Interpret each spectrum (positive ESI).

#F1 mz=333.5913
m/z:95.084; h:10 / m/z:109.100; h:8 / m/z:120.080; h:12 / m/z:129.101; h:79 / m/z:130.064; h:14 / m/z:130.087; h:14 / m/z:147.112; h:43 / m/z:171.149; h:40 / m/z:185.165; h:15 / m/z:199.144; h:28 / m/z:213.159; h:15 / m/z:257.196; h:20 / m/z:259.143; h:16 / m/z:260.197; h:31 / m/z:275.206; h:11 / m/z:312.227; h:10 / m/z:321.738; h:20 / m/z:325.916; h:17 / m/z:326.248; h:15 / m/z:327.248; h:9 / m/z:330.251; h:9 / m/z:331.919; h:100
Unassigned. Retention 6.1 min.

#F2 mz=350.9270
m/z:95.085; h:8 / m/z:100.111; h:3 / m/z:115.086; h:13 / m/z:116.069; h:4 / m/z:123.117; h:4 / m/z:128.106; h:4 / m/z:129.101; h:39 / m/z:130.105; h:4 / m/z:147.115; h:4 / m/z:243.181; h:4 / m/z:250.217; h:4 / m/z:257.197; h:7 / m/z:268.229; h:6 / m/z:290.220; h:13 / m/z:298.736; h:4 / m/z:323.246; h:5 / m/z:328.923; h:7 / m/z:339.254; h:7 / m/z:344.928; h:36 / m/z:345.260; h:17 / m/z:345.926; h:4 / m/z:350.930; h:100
Low-mass fragments fit 116.069 C5H10NO2+, 115.086 C5H11N2O+, 100.111 C6H14N+. Retention 6.1 min.

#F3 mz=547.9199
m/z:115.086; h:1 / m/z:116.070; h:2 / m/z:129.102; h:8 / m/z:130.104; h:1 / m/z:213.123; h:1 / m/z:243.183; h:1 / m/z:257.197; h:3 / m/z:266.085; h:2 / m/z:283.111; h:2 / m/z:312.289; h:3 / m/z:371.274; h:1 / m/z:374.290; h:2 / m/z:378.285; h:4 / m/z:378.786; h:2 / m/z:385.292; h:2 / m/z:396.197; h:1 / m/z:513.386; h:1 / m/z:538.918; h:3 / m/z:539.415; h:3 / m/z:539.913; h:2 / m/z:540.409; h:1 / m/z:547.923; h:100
Low-mass fragments fit 116.070 C5H10NO2+, 115.086 C5H11N2O+. Retention 6.0 min.

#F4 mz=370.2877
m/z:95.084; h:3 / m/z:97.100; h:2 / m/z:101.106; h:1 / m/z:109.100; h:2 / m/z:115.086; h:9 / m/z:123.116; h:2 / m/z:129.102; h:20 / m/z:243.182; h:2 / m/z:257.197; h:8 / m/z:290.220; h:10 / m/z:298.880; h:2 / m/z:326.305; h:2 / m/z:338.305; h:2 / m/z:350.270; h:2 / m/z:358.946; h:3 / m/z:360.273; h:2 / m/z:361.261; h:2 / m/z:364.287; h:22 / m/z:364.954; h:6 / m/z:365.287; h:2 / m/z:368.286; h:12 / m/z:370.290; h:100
Low-mass fragments fit 115.086 C5H11N2O+, 101.106 C5H13N2+, 97.100 C7H13+. Retention 6.3 min.

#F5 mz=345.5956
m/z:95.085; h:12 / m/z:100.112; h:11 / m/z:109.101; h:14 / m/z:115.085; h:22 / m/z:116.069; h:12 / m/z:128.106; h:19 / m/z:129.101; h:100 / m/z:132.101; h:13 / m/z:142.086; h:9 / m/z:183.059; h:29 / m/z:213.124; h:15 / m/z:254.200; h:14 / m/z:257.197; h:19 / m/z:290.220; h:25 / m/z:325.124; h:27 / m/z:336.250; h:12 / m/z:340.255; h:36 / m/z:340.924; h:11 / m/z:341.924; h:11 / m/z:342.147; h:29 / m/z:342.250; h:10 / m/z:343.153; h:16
Low-mass fragments fit 116.069 C5H10NO2+, 115.085 C5H11N2O+, 100.112 C6H14N+. Retention 6.1 min.

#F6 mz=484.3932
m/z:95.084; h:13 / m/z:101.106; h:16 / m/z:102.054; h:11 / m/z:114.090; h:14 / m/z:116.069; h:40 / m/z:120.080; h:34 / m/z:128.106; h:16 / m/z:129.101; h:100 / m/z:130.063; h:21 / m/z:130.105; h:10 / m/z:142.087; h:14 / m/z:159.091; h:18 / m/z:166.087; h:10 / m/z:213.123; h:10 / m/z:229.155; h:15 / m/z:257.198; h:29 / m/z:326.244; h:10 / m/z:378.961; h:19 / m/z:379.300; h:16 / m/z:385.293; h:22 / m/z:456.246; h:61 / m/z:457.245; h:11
Low-mass fragments fit 116.069 C5H10NO2+, 102.054 C4H8NO2+, 101.106 C5H13N2+. Retention 6.2 min.

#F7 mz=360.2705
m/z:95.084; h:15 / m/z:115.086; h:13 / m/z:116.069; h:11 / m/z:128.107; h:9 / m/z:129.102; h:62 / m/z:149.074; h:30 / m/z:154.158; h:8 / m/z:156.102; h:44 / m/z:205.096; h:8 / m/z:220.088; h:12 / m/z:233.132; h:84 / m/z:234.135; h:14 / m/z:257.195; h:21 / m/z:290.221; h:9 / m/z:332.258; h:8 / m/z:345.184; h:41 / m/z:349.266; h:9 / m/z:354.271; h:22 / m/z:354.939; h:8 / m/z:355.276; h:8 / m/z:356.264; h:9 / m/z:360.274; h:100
Low-mass fragments fit 154.158 C10H20N+, 116.069 C5H10NO2+, 115.086 C5H11N2O+. Retention 6.3 min.

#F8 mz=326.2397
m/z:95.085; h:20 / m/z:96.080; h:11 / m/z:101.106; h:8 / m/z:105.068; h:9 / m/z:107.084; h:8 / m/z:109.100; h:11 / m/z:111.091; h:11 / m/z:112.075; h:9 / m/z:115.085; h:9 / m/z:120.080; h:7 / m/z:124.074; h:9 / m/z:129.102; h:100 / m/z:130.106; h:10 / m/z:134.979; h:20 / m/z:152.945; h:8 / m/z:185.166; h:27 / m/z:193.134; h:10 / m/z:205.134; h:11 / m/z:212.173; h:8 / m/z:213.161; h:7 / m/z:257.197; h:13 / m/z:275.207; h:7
Low-mass fragments fit 115.085 C5H11N2O+, 101.106 C5H13N2+. Candidate ion formulas, none certain: C17H32N3O3+ (81% of fragment height). Retention 6.3 min.

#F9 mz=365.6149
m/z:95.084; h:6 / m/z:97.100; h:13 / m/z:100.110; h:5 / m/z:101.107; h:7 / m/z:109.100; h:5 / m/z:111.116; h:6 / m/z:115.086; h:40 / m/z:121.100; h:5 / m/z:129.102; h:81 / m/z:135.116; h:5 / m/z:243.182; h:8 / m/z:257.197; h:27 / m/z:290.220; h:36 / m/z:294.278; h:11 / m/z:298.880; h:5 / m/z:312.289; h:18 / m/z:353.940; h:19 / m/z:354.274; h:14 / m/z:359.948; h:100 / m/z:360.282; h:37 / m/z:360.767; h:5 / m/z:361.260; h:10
Low-mass fragments fit 115.086 C5H11N2O+, 111.116 C8H15+, 101.107 C5H13N2+, 97.100 C7H13+. Retention 6.0 min.

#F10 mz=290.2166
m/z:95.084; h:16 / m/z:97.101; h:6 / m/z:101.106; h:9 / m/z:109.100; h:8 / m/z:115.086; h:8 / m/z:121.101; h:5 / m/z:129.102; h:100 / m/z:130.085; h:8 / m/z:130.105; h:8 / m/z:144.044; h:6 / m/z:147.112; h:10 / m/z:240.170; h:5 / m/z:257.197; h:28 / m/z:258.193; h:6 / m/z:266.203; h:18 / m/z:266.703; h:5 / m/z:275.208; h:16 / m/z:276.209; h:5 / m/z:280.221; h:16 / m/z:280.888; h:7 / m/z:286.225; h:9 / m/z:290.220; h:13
Low-mass fragments fit 115.086 C5H11N2O+, 101.106 C5H13N2+, 97.101 C7H13+. Retention 6.1 min.

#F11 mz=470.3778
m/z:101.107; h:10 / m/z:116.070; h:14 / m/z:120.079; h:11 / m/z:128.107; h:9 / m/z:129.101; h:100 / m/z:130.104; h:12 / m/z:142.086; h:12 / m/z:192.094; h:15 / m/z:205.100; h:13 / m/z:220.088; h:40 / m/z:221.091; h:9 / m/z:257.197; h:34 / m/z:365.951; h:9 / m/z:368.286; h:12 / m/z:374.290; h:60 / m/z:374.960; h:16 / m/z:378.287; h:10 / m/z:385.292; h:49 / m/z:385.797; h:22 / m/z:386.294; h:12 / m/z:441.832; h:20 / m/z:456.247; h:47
Low-mass fragments fit 116.070 C5H10NO2+, 101.107 C5H13N2+. Retention 6.0 min.

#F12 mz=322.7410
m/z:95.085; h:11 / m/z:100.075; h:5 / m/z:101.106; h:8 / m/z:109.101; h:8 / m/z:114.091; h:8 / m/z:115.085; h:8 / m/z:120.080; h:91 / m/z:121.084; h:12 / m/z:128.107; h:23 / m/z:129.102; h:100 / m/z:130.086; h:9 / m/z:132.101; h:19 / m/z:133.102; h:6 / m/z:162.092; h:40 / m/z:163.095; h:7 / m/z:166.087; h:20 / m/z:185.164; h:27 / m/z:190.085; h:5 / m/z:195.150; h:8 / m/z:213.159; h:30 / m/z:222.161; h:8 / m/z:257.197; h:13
Low-mass fragments fit 115.085 C5H11N2O+, 101.106 C5H13N2+. Retention 6.2 min.

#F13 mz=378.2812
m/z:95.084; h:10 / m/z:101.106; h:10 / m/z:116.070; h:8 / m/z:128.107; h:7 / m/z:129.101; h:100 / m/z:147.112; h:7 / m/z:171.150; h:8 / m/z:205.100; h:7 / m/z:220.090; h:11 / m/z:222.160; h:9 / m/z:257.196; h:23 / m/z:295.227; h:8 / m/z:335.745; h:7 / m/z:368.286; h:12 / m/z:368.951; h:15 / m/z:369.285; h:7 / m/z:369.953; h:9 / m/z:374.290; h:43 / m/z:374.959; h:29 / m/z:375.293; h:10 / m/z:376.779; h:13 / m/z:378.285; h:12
Low-mass fragments fit 116.070 C5H10NO2+, 101.106 C5H13N2+. Retention 6.1 min.

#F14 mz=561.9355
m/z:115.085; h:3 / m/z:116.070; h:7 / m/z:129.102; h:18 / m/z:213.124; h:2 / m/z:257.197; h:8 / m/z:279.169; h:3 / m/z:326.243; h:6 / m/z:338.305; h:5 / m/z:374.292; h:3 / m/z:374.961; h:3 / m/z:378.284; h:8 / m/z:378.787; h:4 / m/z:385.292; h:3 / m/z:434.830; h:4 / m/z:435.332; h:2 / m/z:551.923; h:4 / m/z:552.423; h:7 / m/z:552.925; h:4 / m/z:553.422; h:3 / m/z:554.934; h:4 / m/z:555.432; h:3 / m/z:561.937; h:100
Low-mass fragments fit 116.070 C5H10NO2+, 115.085 C5H11N2O+. Retention 6.3 min.

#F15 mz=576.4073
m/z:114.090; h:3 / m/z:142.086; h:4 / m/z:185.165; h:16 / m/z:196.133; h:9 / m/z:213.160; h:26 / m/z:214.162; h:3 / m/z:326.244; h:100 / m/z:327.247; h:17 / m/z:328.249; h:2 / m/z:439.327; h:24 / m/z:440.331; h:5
C31H54N5O5+; most likely C31H53N5O5 as [M+H]+. No structure assigned. Likely class: Carboxylic acids and derivatives. Estimated probability 0.79. Retention 6.3 min.
Ranked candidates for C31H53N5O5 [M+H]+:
  CNC(C(=O)NC(C(=O)N(C)C(C(=O)N(C)C(C(=O)NCCc1ccc(O)cc1)C(C)C)C(C)C)C(C)C)C(C)C, p=0.22
  CNC(C(=O)NC(C(=O)N(C)C(C(=O)N(C)C(C(=O)NCCc1ccccc1O)C(C)C)C(C)C)C(C)C)C(C)C (in silico), p=0.06
  something else, p=0.72
Assigned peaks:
  m/z 213.160 C11H21N2O2+
  m/z 196.133 C11H18NO2+
  m/z 185.165 C10H21N2O+

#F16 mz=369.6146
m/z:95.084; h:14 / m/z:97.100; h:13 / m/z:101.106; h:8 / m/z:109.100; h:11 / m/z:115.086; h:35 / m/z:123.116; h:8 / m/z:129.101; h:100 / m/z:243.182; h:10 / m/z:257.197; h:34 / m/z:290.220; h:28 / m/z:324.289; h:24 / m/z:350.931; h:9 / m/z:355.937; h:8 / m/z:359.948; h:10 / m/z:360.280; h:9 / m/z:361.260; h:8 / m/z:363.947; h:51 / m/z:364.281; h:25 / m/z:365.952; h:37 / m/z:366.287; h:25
Low-mass fragments fit 115.086 C5H11N2O+, 101.106 C5H13N2+, 97.100 C7H13+. Retention 6.1 min.

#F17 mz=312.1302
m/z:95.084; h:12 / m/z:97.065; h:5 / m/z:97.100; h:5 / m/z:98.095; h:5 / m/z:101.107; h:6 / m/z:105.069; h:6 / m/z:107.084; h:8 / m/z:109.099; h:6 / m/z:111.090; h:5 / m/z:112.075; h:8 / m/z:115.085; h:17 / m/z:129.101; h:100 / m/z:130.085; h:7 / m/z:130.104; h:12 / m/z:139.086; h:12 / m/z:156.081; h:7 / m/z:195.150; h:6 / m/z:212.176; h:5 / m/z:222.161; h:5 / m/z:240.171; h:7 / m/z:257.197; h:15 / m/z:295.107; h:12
Ion formula probably C17H18N3O3+. A better scan would help confirm this. Retention 6.2 min.

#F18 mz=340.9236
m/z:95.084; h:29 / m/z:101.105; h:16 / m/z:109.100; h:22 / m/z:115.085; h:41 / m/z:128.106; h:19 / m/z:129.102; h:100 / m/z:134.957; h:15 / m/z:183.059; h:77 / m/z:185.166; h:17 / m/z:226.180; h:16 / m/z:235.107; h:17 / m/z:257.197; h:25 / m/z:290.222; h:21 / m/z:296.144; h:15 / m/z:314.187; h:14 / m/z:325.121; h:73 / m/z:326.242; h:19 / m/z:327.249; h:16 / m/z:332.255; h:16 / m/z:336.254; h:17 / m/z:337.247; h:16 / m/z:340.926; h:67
Low-mass fragments fit 115.085 C5H11N2O+. Retention 6.0 min.

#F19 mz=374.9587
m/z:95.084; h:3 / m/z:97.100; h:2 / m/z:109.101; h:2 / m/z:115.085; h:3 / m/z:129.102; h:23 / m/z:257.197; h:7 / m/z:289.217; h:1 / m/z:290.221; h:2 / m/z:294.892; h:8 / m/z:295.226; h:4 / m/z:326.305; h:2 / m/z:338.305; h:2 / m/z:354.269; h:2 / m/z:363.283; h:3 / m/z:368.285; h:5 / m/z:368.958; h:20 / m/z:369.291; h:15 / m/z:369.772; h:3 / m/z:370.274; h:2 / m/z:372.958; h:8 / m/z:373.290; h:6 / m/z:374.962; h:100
Low-mass fragments fit 115.085 C5H11N2O+, 97.100 C7H13+. Retention 6.3 min.

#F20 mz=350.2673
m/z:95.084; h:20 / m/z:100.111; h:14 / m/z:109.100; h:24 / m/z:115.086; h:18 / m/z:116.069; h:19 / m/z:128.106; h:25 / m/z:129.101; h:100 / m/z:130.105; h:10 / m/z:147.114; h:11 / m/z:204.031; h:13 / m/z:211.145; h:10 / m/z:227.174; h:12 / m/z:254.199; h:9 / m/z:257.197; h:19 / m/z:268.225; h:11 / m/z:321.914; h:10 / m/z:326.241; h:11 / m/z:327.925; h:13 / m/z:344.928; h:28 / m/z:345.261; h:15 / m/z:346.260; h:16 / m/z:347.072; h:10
The ion is C21H36NO3+. A better scan would help confirm this. Much of the strong signal is not assigned to this ion. Retention 6.3 min.

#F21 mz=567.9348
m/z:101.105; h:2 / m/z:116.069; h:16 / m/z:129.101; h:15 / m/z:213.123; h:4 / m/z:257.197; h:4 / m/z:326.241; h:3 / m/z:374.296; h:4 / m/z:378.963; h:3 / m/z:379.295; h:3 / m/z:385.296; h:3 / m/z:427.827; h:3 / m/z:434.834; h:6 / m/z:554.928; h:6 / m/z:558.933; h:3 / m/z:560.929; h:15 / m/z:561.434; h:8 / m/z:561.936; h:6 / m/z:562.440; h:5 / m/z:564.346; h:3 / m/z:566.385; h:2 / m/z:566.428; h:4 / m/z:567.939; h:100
Low-mass fragments fit 116.069 C5H10NO2+, 101.105 C5H13N2+. Retention 6.3 min.

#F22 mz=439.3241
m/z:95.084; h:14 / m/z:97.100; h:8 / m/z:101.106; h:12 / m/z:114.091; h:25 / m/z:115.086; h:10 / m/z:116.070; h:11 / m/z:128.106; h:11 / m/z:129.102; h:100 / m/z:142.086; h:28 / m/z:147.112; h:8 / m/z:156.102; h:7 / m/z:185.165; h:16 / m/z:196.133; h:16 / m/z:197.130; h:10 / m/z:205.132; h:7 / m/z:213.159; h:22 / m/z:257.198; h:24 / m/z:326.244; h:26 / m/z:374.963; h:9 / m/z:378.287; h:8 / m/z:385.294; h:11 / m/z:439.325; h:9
Ion formula probably C23H43N4O4+. Another ion of the same compound would help confirm this. Estimated probability 0.57. Retention 6.3 min.
Assigned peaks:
  m/z 439.325 C23H43N4O4+ (precursor)
  m/z 385.294 C23H37N4O+ loss of 3 H2O
  m/z 257.198 C12H25N4O2+
  m/z 213.159 C11H21N2O2+
  m/z 205.132 C12H17N2O+
  m/z 196.133 C11H18NO2+
  m/z 185.165 C10H21N2O+
  m/z 156.102 C8H14NO2+
  m/z 147.112 C6H15N2O2+
  m/z 142.086 C7H12NO2+
  m/z 128.106 C7H14NO+
  m/z 116.070 C5H10NO2+
  m/z 115.086 C5H11N2O+
  m/z 114.091 C6H12NO+
  m/z 101.106 C5H13N2+
  m/z 97.100 C7H13+
  m/z 95.084 C7H11+

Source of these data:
Source: Photorhabdus or Xenorhabdus
Mass spectrometer: impact
Preparation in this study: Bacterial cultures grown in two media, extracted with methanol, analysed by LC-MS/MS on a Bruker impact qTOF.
Method: Bruker impact qTOF LC-MS/MS
Material: bacterial culture extract
Extract: methanol
Dataset: PhotoXeno Thai screen
